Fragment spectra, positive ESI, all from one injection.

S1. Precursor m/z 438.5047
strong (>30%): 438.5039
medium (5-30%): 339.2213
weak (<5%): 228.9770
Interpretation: Ion formula probably C30H64N+. This scan alone may not settle the call. tR 518 s.

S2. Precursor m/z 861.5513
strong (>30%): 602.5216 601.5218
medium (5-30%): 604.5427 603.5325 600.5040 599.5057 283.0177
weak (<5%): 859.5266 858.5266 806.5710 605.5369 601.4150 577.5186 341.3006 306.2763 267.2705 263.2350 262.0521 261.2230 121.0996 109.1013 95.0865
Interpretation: Ion C45H82O13P+, likely [M+H]+ of C45H81O13P; structure open. (p = 0.81). tR 529 s.
Peak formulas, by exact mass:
  m/z 603.5325 C39H71O4+
  m/z 601.5218 C39H69O4+
  m/z 599.5057 C39H67O4+
  m/z 109.1013 C8H13+

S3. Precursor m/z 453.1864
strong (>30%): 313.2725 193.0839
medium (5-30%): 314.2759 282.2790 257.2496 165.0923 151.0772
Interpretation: Ion formula probably C24H30NaO7+. Much of the strong signal is not assigned to this ion. tR 418 s.

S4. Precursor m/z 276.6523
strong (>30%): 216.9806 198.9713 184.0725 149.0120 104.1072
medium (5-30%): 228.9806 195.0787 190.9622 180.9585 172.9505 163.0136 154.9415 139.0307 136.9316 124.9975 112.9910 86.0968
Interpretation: Unknown. tR 423 s.

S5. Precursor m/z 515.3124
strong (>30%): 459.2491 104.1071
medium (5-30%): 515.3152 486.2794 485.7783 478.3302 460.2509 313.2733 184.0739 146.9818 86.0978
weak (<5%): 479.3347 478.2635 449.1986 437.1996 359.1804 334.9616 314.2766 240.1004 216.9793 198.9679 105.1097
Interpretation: Precursor loses C4H8 to 459.2491. Low-mass fragments fit 104.1071 C5H14NO+. Possible markers: 104.1071 (choline). tR 421 s.

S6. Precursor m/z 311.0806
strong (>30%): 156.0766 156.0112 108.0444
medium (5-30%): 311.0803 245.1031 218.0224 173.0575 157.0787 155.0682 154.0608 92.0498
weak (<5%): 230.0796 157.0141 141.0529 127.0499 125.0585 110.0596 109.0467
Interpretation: [M+H]+ of C12H14N4O4S, probably Sulfadimethoxine, COc1cc(NS(=O)(=O)c2ccc(N)cc2)nc(OC)n1. Likely class: Benzene and substituted derivatives. (p = 0.79). tR 263 s.
Possible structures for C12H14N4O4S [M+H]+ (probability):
  0.79 Sulfadimethoxine, COc1cc(NS(=O)(=O)c2ccc(N)cc2)nc(OC)n1
  0.09 sulphamoprine, COc1cc(OC)nc(NS(=O)(=O)c2ccc(N)cc2)n1
  0.05 Sulfadoxine, COc1ncnc(NS(=O)(=O)c2ccc(N)cc2)c1OC
  0.07 none of these
Peak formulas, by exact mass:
  m/z 311.0803 C12H15N4O4S+ precursor
  m/z 245.1031 C12H13N4O2+ (loss of H2O2S)
  m/z 218.0224 C6H8N3O4S+ (loss of C6H7N)
  m/z 156.0766 C6H10N3O2+ (loss of C6H5NO2S)
  m/z 156.0112 C6H6NO2S+ (loss of C6H9N3O2)
  m/z 154.0608 C6H8N3O2+ (loss of C6H7NO2S)
  m/z 127.0499 C5H7N2O2+ (loss of C7H8N2O2S)
  m/z 108.0444 C6H6NO+
  m/z 92.0498 C6H6N+

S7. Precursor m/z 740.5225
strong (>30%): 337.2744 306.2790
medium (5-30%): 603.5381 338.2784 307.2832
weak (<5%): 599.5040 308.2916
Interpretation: Likely LNAPE 18:2/N-18:2, CCCCCC=CCC=CCCCCCCCC(=O)NCCOP(=O)(O)OCC(O)COC(=O)CCCCCCCC=CCC=CCCCCC or a close isomer (C41H74NO8P, [M+H]+). Likely class: Glycerophospholipids. (p = 0.73). tR 493 s.
Possible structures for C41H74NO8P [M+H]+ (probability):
  0.73 LNAPE 18:2/N-18:2, CCCCCC=CCC=CCCCCCCCC(=O)NCCOP(=O)(O)OCC(O)COC(=O)CCCCCCCC=CCC=CCCCCC
  0.27 none of these
Peak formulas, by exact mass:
  m/z 603.5381 C39H71O4+ (loss of C2H4NO4P)
  m/z 337.2744 C21H37O3+
  m/z 306.2790 C20H36NO+

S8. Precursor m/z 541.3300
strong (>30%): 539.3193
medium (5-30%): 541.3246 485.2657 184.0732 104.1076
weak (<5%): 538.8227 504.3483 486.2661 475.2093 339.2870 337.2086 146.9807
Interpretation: Precursor loses C4H8 to 485.2657. Low-mass fragments fit 104.1076 C5H14NO+. tR 433 s.

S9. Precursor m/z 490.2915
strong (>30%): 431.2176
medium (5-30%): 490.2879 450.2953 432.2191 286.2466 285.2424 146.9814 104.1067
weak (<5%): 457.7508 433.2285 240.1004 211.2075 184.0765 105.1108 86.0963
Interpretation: Tentatively the lipid LPC 14:0 (C22H46NO7P, [M+Na]+). (p = 0.69). tR 386 s.
Peak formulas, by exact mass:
  m/z 490.2879 C22H46NNaO7P+ precursor
  m/z 431.2176 C19H37NaO7P+ (loss of C3H9N)
  m/z 285.2424 C17H33O3+
  m/z 146.9814 C2H5NaO4P+
  m/z 104.1067 C5H14NO+

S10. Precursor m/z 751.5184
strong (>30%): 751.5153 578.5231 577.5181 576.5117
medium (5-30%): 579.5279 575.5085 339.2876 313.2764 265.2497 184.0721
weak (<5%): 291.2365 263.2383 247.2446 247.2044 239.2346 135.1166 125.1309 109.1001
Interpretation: Ion formula probably C37H76NaO13+. Another ion of the same compound would help confirm this. (p = 0.69). tR 485 s.
Peak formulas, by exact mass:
  m/z 751.5153 C37H76NaO13+ precursor
  m/z 577.5181 C35H70NaO4+ (loss of C2H6O9)
  m/z 339.2876 C19H40NaO3+
  m/z 265.2497 C16H34NaO+
  m/z 263.2383 C18H31O+

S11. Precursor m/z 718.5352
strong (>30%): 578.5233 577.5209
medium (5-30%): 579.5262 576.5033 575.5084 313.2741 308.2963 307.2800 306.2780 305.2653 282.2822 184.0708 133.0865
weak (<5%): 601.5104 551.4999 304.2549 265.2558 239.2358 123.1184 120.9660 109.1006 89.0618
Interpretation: Composition C39H77NO8P+; not identified further. This scan alone may not settle the call. (p = 0.96). tR 506 s.
Peak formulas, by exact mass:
  m/z 577.5209 C37H69O4+ (loss of C2H8NO4P)
  m/z 313.2741 C19H37O3+
  m/z 308.2963 C20H38NO+
  m/z 306.2780 C20H36NO+
  m/z 109.1006 C8H13+

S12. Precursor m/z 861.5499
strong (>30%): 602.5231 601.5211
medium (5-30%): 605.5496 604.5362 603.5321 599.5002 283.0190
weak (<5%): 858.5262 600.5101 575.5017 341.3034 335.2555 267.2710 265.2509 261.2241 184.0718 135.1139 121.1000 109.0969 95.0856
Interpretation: Ion C45H82O13P+, likely [M+H]+ of C45H81O13P; structure open. (p = 0.82). tR 506 s.
Peak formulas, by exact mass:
  m/z 605.5496 C39H73O4+
  m/z 603.5321 C39H71O4+
  m/z 601.5211 C39H69O4+

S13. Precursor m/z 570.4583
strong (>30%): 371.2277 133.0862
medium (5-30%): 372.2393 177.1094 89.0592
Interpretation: Ion formula probably C29H64NO9+. (p = 0.86). tR 488 s.
Peak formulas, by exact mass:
  m/z 371.2277 C16H35O9+ (loss of C13H29N)
  m/z 133.0862 C6H13O3+
  m/z 89.0592 C4H9O2+

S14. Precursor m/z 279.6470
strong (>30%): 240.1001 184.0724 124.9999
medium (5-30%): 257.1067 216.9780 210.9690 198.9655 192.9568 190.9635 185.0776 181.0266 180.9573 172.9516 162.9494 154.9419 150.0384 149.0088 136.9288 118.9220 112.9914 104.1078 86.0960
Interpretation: Unassigned. tR 403 s.

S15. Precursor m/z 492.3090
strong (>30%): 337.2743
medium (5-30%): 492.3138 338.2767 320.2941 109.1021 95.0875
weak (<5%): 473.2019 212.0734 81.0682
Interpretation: Ion C24H47NO7P+, likely [M+H]+ of C24H46NO7P; structure open. This scan alone may not settle the call. (p = 0.92). tR 408 s.
Possible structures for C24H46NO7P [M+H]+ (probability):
  0.18 CCCCCC=CCC=CCCCCCCCC(=O)OCC(O)COP(=O)(O)OCCNC (in silico)
  0.82 none of these
Peak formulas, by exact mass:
  m/z 492.3138 C24H47NO7P+ precursor
  m/z 337.2743 C21H37O3+ (loss of C3H10NO4P)
  m/z 320.2941 C21H38NO+ (loss of C3H9O6P)
  m/z 109.1021 C8H13+

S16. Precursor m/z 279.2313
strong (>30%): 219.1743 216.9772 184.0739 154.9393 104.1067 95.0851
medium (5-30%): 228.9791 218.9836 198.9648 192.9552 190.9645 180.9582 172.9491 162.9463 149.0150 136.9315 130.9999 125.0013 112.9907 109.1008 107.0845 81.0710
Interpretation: Low-mass fragments fit 109.1008 C8H13+, 95.0851 C7H11+. tR 432 s.

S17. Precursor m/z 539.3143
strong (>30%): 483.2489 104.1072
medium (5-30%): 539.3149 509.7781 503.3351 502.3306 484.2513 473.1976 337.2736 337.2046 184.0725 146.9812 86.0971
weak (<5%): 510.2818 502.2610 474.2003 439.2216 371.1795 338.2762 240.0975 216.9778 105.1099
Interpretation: Low-mass fragments fit 104.1072 C5H14NO+, 86.0971 C5H12N+. Possible markers: 104.1072 (choline). tR 410 s.

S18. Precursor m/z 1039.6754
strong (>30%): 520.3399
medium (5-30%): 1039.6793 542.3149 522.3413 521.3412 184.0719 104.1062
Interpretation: Ion formula probably C52H101N2O14P2+. Much of the strong signal is not assigned to this ion. tR 412 s.

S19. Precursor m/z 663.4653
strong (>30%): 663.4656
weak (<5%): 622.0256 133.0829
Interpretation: Ion formula probably C33H68NaO11+. Another ion of the same compound would help confirm this. tR 486 s.

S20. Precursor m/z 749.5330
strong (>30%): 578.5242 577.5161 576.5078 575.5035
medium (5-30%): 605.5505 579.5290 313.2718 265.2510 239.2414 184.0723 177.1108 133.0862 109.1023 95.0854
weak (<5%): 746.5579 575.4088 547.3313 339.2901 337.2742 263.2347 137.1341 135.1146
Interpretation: Composition C40H78O10P+; not identified further. tR 484 s.

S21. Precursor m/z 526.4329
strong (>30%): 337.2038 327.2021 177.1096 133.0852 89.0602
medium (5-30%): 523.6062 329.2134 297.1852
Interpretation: Ion C27H60NO8+, likely [M+NH4]+ of C27H56O8; structure open. Likely class: Organooxygen compounds. This scan alone may not settle the call. (p = 0.85). tR 490 s.
Possible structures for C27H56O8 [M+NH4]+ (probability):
  0.15 CCCCCCCCCCCCCOCCOCCOCCOCCOCCOCCOCCO
  0.05 CCCCCCCCCCCC(C)OCCOCCOCCOCCOCCOCCOCCO (in silico)
  0.80 none of these
Peak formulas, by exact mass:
  m/z 327.2021 C14H31O8+ (loss of C13H29N)

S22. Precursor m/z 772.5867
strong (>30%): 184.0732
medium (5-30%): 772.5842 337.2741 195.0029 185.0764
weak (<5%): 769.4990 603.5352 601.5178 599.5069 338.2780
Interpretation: Ion formula probably C43H83NO8P+. (p = 0.67). tR 550 s.
Peak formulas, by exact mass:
  m/z 772.5842 C43H83NO8P+ precursor
  m/z 603.5352 C39H71O4+ (loss of C4H12NO4P)
  m/z 337.2741 C21H37O3+

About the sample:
Source given for the study: food metagenome
Acquired on: maXis
Study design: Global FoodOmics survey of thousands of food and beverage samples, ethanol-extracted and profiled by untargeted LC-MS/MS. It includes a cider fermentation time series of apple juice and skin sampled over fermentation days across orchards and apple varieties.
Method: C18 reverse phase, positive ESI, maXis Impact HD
Material: food
Extract: ethanol-water
Title: GFOP - Food - Plate1-26;28
Accession: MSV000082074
